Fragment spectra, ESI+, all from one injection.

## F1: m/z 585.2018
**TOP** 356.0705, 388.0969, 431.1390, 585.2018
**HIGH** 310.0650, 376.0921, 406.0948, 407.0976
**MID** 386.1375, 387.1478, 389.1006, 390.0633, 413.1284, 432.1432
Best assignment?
Ranked ion formulas (unconfirmed): C28H33N4O8S+ (score 0.08, explains 100%). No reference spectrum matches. RT = 4.9 min

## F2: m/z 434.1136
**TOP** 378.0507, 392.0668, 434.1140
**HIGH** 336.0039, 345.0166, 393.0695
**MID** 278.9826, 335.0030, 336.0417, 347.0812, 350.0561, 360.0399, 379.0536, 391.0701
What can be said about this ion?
Losses from the precursor: C3H6 to 392.0668, C4H8 to 378.0507. No formula scored well. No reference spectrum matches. RT = 4.9 min

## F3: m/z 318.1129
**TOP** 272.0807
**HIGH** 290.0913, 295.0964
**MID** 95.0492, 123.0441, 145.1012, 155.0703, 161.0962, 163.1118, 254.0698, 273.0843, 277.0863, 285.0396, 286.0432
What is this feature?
Low-mass fragments fit 163.1118 C11H15O+, 123.0441 C7H7O2+, 95.0492 C6H7O+. No formula scored well. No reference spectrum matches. RT = 4.9 min

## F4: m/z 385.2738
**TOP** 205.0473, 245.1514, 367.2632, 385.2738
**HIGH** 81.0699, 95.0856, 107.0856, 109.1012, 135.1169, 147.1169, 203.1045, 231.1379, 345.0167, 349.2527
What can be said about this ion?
Tentatively terpestacin, CC1=CCC2(C)C(=O)C(O)=C(C(C)CO)C2CC=C(C)C(O)CCC(C)=CCC1 (C25H38O4, [M+H-H2O]+). Confidence 0.57. RT = 4.9 min.
Peak assignments: 81.0699 C6H9+; 95.0856 C7H11+; 107.0856 C8H11+; 109.1012 C8H13+; 135.1169 C10H15+; 147.1169 C11H15+; 231.1379 C15H19O2+; 349.2527 C25H33O+ (loss of 2 H2O); 367.2632 C25H35O2+ (loss of H2O); 385.2738 C25H37O3+ precursor
Candidates, with the chance of each: terpestacin, CC1=CCC2(C)C(=O)C(O)=C(C(C)CO)C2CC=C(C)C(O)CCC(C)=CCC1 as [M+H-H2O]+ (57%); C=C(C)C1CCC2(C)CCC3(C)CC4C(C(=O)C(O)C4C)C(C=O)=CCC3C12 as [M+H]+ (3%); other (40%)

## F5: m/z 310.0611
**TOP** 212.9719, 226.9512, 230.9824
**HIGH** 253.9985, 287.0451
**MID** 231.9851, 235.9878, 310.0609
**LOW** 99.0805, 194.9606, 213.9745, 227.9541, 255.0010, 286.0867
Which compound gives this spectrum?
Reads as inorganic or metal-containing ion. Confidence 0.80. RT = 4.9 min

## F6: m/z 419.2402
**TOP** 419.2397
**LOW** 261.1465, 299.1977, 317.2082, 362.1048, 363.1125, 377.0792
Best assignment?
Composition C22H36NaO6+; not identified further. This scan alone may not settle the call. RT = 5.0 min

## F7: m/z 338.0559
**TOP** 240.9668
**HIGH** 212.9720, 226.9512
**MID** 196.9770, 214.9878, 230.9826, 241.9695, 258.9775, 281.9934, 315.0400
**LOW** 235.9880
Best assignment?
Reads as inorganic or metal-containing ion. Confidence 0.80. RT = 5.0 min

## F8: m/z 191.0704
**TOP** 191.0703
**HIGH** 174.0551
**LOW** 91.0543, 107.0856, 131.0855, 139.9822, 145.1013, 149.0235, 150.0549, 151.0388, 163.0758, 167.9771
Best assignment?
Reads as calcium adduct ion (CaC5H15N2O3+). This scan alone may not settle the call. Confidence 0.73. RT = 5.0 min

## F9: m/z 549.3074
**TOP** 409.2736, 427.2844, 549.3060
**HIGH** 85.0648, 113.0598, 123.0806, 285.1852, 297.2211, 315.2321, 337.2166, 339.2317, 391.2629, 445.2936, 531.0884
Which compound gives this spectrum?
Likely formula C30H44O9 ([M+H]+, ion C30H45O9+). Confidence 0.79. RT = 5.1 min.
Peak assignments: 85.0648 C5H9O+; 113.0598 C6H9O2+; 123.0806 C8H11O+; 285.1852 C19H25O2+; 297.2211 C21H29O+; 315.2321 C21H31O2+; 337.2166 C23H29O2+; 339.2317 C23H31O2+; 391.2629 C27H35O2+; 409.2736 C27H37O3+; 427.2844 C27H39O4+; 445.2936 C27H41O5+; 549.3060 C30H45O9+ precursor

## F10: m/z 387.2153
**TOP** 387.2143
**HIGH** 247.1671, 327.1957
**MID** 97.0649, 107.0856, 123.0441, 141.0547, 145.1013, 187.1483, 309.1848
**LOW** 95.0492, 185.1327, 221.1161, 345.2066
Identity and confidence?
Likely formula C21H32O5 ([M+Na]+, ion C21H32NaO5+). Confidence 0.77. RT = 5.1 min.
Peak assignments: 95.0492 C6H7O+; 97.0649 C6H9O+; 107.0856 C8H11+; 123.0441 C7H7O2+; 141.0547 C7H9O3+; 145.1013 C11H13+; 185.1327 C14H17+; 187.1483 C14H19+; 247.1671 C14H24NaO2+; 309.1848 C21H25O2+ (loss of H7NaO3); 327.1957 C21H27O3+ (loss of H5NaO2); 345.2066 C21H29O4+ (loss of H3NaO); 387.2143 C21H32NaO5+ precursor

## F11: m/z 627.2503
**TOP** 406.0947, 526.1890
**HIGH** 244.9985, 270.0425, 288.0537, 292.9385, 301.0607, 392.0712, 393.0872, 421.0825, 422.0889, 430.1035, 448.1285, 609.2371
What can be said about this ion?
No formula scored well. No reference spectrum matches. RT = 5.1 min

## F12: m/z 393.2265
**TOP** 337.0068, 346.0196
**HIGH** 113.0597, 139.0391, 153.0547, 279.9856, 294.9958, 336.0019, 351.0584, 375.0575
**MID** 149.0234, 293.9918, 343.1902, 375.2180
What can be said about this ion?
Composition C22H33O6+; not identified further. This scan alone may not settle the call. RT = 5.1 min

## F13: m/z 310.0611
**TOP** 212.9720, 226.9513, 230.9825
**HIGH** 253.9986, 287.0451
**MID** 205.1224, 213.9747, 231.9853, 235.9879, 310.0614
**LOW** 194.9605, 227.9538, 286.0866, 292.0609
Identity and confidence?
Reads as inorganic or metal-containing ion. Confidence 0.80. RT = 5.2 min

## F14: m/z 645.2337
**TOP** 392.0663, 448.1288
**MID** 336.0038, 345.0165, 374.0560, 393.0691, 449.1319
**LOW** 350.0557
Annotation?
Best ion formula, uncertain: C33H39O13+. The selected precursor is its M+2 isotope peak. RT = 5.2 min

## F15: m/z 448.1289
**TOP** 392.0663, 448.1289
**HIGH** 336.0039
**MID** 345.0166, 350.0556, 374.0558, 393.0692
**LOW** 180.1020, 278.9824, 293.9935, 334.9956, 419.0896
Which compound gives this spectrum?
Reads as metal adduct ion. Confidence 0.50. RT = 5.2 min

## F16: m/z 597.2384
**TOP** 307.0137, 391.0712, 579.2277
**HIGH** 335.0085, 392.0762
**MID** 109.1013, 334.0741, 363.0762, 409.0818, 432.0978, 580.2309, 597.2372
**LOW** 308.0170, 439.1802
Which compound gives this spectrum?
Losses from the precursor: H2O to 579.2277. No formula scored well. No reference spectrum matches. RT = 5.2 min

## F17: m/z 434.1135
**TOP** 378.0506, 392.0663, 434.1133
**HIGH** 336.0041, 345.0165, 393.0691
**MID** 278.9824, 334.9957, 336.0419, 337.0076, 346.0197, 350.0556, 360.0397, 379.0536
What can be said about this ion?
Losses from the precursor: C3H6 to 392.0663, C4H8 to 378.0506. No formula scored well. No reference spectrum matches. RT = 5.2 min

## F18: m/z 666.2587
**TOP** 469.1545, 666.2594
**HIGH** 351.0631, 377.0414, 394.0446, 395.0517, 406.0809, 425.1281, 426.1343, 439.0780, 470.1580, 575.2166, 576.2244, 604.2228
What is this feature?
No formula scored well. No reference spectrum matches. RT = 5.2 min

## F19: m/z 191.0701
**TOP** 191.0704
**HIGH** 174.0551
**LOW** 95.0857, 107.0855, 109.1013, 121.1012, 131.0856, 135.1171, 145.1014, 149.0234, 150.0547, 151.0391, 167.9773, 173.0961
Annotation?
Composition C11H11O3+; not identified further. This scan alone may not settle the call. RT = 5.3 min

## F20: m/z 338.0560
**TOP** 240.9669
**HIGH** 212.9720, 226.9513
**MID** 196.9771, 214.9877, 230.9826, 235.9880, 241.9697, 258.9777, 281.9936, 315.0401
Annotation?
Reads as inorganic or metal-containing ion. Confidence 0.80. RT = 5.4 min

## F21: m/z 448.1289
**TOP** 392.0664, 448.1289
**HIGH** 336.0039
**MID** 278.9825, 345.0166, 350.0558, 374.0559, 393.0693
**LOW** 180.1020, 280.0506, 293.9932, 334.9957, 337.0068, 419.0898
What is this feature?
Reads as metal adduct ion. Confidence 0.50. RT = 5.4 min

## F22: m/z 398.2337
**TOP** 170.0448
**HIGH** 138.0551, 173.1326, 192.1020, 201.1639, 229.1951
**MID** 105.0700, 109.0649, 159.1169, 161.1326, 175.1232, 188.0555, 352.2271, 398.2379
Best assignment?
Likely formula C24H31NO4 ([M+H]+, ion C24H32NO4+). Confidence 0.84. RT = 5.4 min.
Peak assignments: 105.0700 C8H9+; 109.0649 C7H9O+; 138.0551 C7H8NO2+; 159.1169 C12H15+; 161.1326 C12H17+; 170.0448 C7H8NO4+; 173.1326 C13H17+; 192.1020 C11H14NO2+; 201.1639 C15H21+; 229.1951 C17H25+; 352.2271 C23H30NO2+ (loss of CH2O2)
Candidates for C24H31NO4 [M+H]+, with the chance of each: CC=CC=CC1C=CC2CC(C)CCC2C1(C)C(=O)c1c(O)[nH]c(C(C)=O)c1O (8%); Altercrasin E, CC=CC1C=C2C=CC3CC(C)CCC3C2(C)C(=O)C12C(=O)NC(C(C)O)C2=O (5%); other (87%)

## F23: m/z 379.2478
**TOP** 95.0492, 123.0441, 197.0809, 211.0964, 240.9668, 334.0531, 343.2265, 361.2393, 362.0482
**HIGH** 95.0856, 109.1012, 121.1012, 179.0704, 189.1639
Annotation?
Likely formula C22H34O5 ([M+H]+, ion C22H35O5+). Confidence 0.90. RT = 5.5 min.
Peak assignments: 95.0492 C6H7O+; 95.0856 C7H11+; 109.1012 C8H13+; 123.0441 C7H7O2+; 179.0704 C10H11O3+; 189.1639 C14H21+; 197.0809 C10H13O4+; 211.0964 C11H15O4+; 343.2265 C22H31O3+ (loss of 2 H2O)

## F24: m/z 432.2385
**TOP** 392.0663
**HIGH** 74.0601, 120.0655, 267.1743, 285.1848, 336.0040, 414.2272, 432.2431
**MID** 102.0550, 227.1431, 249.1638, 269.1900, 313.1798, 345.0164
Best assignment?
Best ion formula, uncertain: C24H34NO6+. Confidence 0.77. RT = 5.5 min.
Peak assignments: 74.0601 C3H8NO+; 102.0550 C4H8NO2+; 120.0655 C4H10NO3+; 227.1431 C16H19O+; 249.1638 C19H21+; 267.1743 C19H23O+; 269.1900 C19H25O+; 285.1848 C19H25O2+; 313.1798 C20H25O3+; 414.2272 C24H32NO5+ (loss of H2O); 432.2431 C24H34NO6+ precursor

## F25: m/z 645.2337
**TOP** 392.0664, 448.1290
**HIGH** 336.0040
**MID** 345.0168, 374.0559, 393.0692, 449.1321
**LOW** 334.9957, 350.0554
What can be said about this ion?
Best ion formula, uncertain: C33H39O13+. The selected precursor is its M+2 isotope peak. RT = 5.5 min

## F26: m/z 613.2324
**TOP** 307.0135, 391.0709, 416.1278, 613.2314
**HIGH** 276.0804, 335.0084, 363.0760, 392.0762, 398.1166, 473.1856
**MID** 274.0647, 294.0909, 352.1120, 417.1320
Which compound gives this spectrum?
No formula scored well. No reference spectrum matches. RT = 5.5 min

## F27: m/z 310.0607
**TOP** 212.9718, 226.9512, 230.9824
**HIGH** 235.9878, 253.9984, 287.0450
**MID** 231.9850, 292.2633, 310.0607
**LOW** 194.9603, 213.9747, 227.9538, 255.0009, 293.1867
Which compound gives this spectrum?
Reads as inorganic or metal-containing ion. Confidence 0.80. RT = 5.6 min

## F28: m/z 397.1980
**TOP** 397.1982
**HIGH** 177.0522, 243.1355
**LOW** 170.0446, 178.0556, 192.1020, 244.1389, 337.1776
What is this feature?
Likely formula C22H30O5 ([M+Na]+, ion C22H30NaO5+). Confidence 0.88. RT = 5.6 min.
Peak assignments: 177.0522 C8H10NaO3+; 243.1355 C14H20NaO2+; 397.1982 C22H30NaO5+ precursor

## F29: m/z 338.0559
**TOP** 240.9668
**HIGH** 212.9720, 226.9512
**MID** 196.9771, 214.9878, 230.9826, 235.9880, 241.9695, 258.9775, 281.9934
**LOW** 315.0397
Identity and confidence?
Reads as inorganic or metal-containing ion. Confidence 0.80. RT = 5.7 min

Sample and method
Species: Alternaria
Mass spectrometer: Q Exactive
Study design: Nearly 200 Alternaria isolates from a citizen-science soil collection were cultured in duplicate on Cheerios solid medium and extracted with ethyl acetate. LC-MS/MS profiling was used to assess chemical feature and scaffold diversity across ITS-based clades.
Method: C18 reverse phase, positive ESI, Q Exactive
Material: fungal culture extract
Time: 3 weeks
Extract: ethyl acetate
Dataset: Chemical and Genetic Fungal Diversity
